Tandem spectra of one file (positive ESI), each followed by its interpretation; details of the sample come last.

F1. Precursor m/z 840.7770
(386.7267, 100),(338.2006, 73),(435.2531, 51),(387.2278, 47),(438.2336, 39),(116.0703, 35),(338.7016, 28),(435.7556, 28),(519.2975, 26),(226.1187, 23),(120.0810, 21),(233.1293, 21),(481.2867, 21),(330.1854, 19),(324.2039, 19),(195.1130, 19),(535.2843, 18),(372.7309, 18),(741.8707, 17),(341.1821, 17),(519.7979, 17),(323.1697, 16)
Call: Fragments with one fitting formula: 120.0810 C8H10N+, 116.0703 C5H10NO2+. Possible markers: 120.0810 (phenylalanine immonium). It comes off at 4.0 min.

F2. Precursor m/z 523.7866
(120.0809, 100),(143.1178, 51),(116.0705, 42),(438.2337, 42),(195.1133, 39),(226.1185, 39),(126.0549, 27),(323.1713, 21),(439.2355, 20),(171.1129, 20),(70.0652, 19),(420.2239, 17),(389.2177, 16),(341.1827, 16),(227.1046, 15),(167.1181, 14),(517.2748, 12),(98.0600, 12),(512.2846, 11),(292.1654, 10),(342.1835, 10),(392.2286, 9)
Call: Fragments with one fitting formula: 120.0809 C8H10N+, 116.0705 C5H10NO2+, 70.0652 C4H8N+. Possible markers: 120.0809 (phenylalanine immonium), 70.0652 (proline immonium). It comes off at 3.7 min.

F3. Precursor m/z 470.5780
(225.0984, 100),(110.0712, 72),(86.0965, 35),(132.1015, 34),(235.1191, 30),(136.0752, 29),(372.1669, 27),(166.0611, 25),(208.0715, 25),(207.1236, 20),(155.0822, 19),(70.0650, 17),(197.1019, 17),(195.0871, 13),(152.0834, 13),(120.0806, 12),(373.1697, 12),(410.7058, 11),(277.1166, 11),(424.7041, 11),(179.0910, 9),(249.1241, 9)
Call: Fragments with one fitting formula: 120.0806 C8H10N+, 110.0712 C5H8N3+, 86.0965 C5H12N+, 70.0650 C4H8N+. Possible markers: 110.0712 (histidine immonium), 86.0965 (leucine or isoleucine immonium), 70.0650 (proline immonium). It comes off at 4.0 min.

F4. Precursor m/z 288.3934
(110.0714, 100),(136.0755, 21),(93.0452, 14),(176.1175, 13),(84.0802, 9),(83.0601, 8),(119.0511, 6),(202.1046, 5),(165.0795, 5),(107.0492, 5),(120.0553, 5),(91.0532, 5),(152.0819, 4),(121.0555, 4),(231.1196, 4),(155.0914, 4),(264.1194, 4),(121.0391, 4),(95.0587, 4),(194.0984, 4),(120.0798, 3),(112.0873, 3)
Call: Fragments with one fitting formula: 84.0802 C5H10N+, 83.0601 C4H7N2+. It comes off at 4.0 min.

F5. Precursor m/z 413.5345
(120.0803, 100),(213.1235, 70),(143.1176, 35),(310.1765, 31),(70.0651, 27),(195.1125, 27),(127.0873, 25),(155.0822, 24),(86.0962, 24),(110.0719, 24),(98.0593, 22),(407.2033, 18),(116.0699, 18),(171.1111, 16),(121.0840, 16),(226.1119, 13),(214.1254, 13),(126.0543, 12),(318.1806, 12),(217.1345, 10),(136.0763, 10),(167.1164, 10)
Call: Fragments with one fitting formula: 136.0763 C8H10NO+, 127.0873 C6H11N2O+, 120.0803 C8H10N+, 86.0962 C5H12N+, 70.0651 C4H8N+. Possible markers: 120.0803 (phenylalanine immonium), 86.0962 (leucine or isoleucine immonium), 70.0651 (proline immonium). It comes off at 3.8 min.

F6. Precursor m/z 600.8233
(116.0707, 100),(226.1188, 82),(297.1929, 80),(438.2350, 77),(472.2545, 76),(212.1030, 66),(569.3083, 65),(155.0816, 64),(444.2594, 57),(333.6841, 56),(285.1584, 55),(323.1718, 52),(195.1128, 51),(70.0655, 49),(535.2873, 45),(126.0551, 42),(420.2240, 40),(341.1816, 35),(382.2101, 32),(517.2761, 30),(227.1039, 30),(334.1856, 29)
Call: Fragments with one fitting formula: 116.0707 C5H10NO2+, 70.0655 C4H8N+. Possible markers: 70.0655 (proline immonium). It comes off at 3.7 min.

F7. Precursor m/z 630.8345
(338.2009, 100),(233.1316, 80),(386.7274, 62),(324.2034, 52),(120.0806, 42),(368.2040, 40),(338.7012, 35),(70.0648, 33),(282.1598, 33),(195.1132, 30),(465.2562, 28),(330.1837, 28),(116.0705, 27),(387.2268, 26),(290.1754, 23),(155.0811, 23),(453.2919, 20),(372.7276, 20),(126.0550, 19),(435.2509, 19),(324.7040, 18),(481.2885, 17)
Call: Fragments with one fitting formula: 120.0806 C8H10N+, 116.0705 C5H10NO2+, 70.0648 C4H8N+. Possible markers: 120.0806 (phenylalanine immonium), 70.0648 (proline immonium). It comes off at 4.0 min.

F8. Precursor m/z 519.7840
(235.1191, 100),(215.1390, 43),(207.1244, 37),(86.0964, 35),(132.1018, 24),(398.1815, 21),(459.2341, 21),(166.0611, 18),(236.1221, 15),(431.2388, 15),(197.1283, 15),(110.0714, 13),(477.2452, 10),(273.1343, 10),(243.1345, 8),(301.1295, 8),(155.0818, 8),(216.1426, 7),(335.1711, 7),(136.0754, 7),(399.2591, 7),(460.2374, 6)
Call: Fragments with one fitting formula: 110.0714 C5H8N3+, 86.0964 C5H12N+. Possible markers: 86.0964 (leucine or isoleucine immonium). It comes off at 3.9 min.

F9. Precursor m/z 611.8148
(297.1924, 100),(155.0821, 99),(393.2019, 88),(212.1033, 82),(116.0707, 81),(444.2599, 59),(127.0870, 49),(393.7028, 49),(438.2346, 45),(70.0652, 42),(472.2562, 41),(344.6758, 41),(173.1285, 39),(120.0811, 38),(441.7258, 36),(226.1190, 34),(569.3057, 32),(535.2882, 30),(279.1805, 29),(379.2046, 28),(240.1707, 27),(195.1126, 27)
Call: Fragments with one fitting formula: 120.0811 C8H10N+, 116.0707 C5H10NO2+, 70.0652 C4H8N+. Possible markers: 120.0811 (phenylalanine immonium), 70.0652 (proline immonium). It comes off at 3.8 min.

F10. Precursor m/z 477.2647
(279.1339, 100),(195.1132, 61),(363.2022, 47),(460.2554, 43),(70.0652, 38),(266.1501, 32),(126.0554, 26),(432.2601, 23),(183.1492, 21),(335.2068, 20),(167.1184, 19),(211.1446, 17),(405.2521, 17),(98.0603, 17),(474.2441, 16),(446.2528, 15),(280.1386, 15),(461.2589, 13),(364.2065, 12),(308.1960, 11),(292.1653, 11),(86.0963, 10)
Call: Fragments with one fitting formula: 126.0554 C6H8NO2+, 86.0963 C5H12N+, 70.0652 C4H8N+. Possible markers: 70.0652 (proline immonium). It comes off at 3.4 min.

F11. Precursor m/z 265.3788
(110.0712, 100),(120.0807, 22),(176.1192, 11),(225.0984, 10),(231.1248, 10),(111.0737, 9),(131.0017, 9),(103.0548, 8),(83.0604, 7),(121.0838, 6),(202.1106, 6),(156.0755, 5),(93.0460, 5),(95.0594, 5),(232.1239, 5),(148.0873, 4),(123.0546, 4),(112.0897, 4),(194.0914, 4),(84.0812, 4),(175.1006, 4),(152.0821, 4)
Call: Unassigned. It comes off at 3.9 min.

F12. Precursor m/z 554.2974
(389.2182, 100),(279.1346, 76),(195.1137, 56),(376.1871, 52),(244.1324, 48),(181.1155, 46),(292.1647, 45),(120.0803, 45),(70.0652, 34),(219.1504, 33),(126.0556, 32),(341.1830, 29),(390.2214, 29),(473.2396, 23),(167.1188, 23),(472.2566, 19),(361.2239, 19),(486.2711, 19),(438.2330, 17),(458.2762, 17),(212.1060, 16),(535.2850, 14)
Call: Fragments with one fitting formula: 167.1188 C9H15N2O+, 126.0556 C6H8NO2+, 120.0803 C8H10N+, 70.0652 C4H8N+. Possible markers: 120.0803 (phenylalanine immonium), 70.0652 (proline immonium). It comes off at 3.7 min.

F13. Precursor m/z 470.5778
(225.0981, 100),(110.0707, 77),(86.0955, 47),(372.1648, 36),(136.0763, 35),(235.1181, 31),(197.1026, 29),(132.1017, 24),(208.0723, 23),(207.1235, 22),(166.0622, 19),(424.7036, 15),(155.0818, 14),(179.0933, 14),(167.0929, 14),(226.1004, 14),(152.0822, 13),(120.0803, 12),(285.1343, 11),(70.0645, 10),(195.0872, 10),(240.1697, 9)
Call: Fragments with one fitting formula: 136.0763 C8H10NO+, 120.0803 C8H10N+, 110.0707 C5H8N3+, 70.0645 C4H8N+. Possible markers: 136.0763 (tyrosine immonium), 110.0707 (histidine immonium). It comes off at 4.0 min.

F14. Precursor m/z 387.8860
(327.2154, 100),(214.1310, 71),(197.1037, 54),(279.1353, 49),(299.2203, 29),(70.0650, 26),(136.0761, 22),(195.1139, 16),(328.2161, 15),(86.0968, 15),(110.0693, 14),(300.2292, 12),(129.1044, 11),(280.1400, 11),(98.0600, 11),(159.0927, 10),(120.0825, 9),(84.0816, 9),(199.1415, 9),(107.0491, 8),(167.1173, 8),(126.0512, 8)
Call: Fragments with one fitting formula: 86.0968 C5H12N+, 84.0816 C5H10N+, 70.0650 C4H8N+. Possible markers: 86.0968 (leucine or isoleucine immonium), 70.0650 (proline immonium). It comes off at 3.3 min.

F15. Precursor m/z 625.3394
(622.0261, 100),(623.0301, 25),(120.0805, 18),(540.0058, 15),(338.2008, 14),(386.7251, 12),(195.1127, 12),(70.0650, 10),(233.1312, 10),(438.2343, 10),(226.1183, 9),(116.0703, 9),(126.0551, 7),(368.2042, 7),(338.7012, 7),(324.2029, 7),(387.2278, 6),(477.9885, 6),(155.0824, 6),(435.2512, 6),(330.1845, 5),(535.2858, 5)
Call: Fragments with one fitting formula: 120.0805 C8H10N+, 116.0703 C5H10NO2+, 70.0650 C4H8N+. Possible markers: 120.0805 (phenylalanine immonium). It comes off at 4.0 min.

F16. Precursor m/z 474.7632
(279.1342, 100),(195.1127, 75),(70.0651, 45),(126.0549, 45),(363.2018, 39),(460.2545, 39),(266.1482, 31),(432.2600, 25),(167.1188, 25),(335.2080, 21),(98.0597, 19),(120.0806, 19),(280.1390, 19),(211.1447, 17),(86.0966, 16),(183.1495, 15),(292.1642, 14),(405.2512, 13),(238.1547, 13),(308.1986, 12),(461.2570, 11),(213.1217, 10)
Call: Fragments with one fitting formula: 167.1188 C9H15N2O+, 120.0806 C8H10N+, 86.0966 C5H12N+, 70.0651 C4H8N+. Possible markers: 120.0806 (phenylalanine immonium), 86.0966 (leucine or isoleucine immonium), 70.0651 (proline immonium). It comes off at 3.4 min.

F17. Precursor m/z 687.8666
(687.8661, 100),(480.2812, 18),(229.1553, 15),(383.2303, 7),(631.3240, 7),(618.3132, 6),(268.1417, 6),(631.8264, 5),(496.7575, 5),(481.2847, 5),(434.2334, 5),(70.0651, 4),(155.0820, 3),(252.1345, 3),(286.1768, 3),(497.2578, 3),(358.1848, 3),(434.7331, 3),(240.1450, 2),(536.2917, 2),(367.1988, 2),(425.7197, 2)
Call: Fragments with one fitting formula: 155.0820 C7H11N2O2+, 70.0651 C4H8N+. Possible markers: 70.0651 (proline immonium). It comes off at 3.4 min.

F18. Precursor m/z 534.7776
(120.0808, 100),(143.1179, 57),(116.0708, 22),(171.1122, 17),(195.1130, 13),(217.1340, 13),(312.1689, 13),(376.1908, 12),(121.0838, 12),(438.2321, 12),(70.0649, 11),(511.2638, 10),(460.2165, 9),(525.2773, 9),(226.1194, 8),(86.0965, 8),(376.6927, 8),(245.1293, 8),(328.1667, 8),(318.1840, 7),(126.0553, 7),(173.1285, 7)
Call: Fragments with one fitting formula: 120.0808 C8H10N+, 116.0708 C5H10NO2+, 86.0965 C5H12N+, 70.0649 C4H8N+. Possible markers: 120.0808 (phenylalanine immonium). It comes off at 3.7 min.

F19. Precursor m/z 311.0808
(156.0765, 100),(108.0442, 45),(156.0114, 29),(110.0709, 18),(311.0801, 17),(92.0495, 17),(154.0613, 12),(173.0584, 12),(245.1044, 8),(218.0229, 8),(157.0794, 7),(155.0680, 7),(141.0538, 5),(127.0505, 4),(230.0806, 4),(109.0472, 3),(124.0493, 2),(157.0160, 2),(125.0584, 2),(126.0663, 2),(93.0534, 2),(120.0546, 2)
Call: Likely Sulfadimethoxine, COc1cc(NS(=O)(=O)c2ccc(N)cc2)nc(OC)n1 (C12H14N4O4S, [M+H]+). Class: Benzene and substituted derivatives. Estimated probability 0.77. It comes off at 4.0 min.
Ranked candidates for C12H14N4O4S [M+H]+: Sulfadimethoxine, COc1cc(NS(=O)(=O)c2ccc(N)cc2)nc(OC)n1, p=77%; sulphamoprine, COc1cc(OC)nc(NS(=O)(=O)c2ccc(N)cc2)n1, p=9%; Sulfadoxine, COc1ncnc(NS(=O)(=O)c2ccc(N)cc2)c1OC, p=5%; not listed, p=9%
Annotated peaks: 92.0495: C6H6N+ from *c1ccc(N)cc1; 108.0442: C6H6NO+; 110.0709: C5H8N3+; 127.0505: C5H7N2O2+; 154.0613: C6H8N3O2+ from *Nc1cc(OC)nc(OC)n1; 156.0114: C6H6NO2S+ from *S(=O)(=O)c1ccc(N)cc1; 156.0765: C6H10N3O2+ from *Nc1cc(OC)nc(OC)n1; 173.0584: C9H7N3O+•; 218.0229: C6H8N3O4S+ from *S(=O)(=O)Nc1cc(OC)nc(OC)n1; 245.1044: C12H13N4O2+; 311.0801: C12H15N4O4S+ (precursor)

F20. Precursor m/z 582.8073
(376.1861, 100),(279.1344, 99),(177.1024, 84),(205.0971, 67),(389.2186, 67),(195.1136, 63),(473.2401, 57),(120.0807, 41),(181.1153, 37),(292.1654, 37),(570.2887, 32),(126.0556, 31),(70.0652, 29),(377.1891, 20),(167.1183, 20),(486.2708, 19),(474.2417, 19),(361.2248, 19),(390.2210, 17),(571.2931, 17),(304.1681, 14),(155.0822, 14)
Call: Fragments with one fitting formula: 126.0556 C6H8NO2+, 120.0807 C8H10N+, 70.0652 C4H8N+. Possible markers: 120.0807 (phenylalanine immonium), 70.0652 (proline immonium). It comes off at 3.8 min.

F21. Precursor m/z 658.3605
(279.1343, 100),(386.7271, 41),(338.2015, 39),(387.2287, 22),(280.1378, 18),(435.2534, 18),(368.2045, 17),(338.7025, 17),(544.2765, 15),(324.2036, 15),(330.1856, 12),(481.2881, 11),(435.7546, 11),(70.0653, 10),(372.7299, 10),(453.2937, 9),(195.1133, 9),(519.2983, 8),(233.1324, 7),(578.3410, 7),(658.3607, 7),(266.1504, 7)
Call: Tentative composition C32H48N7O8+. Estimated probability 0.67. It comes off at 3.3 min.
Annotated peaks: 70.0653: C4H8N+; 195.1133: C10H15N2O2+; 233.1324: C18H17+; 266.1504: C13H20N3O3+; 279.1343: C14H19N2O4+; 330.1856: C23H24NO+; 338.2015: C21H26N2O2+•; 544.2765: C27H38N5O7+; 658.3607: C32H48N7O8+ (precursor)

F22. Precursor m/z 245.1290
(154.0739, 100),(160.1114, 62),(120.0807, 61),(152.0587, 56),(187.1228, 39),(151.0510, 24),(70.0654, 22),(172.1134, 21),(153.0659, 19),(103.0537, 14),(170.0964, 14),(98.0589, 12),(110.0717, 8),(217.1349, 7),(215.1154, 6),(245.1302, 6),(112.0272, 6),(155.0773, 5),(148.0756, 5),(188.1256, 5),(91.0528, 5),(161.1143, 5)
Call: [M+H]+ of C14H16N2O2; probably cyclo(L-Phe-D-Pro), O=C1NC(Cc2ccccc2)C(=O)N2CCCC12 or a near isomer. Class: Carboxylic acids and derivatives. Estimated probability 0.84. It comes off at 3.3 min.
Ranked candidates for C14H16N2O2 [M+H]+: cyclo(L-Phe-D-Pro), O=C1NC(Cc2ccccc2)C(=O)N2CCCC12, p=84%; not listed, p=16%
Annotated peaks: 70.0654: C4H8N+; 103.0537: C8H7+; 120.0807: C8H10N+; 148.0756: C9H10NO+; 151.0510: C7H7N2O2+; 152.0587: C7H8N2O2+•; 153.0659: C7H9N2O2+; 154.0739: C7H10N2O2+•; 170.0964: C12H12N+; 172.1134: C12H14N+; 187.1228: C12H15N2+; 217.1349: C13H17N2O+; 245.1302: C14H17N2O2+ (precursor)

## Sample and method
Sample origin: Homo sapiens
Acquired on: maXis
Study design: Saliva from ten healthy volunteers was collected at nine time points over a day, with some time points taken before and after tooth brushing. The study profiles saliva metabolite variation over time and with brushing.
Material: saliva
Method: Vials
Time: time point 8
Extract: methanol
Treatment: after tooth brushing
Title: SEED - Saliva Metabolomics
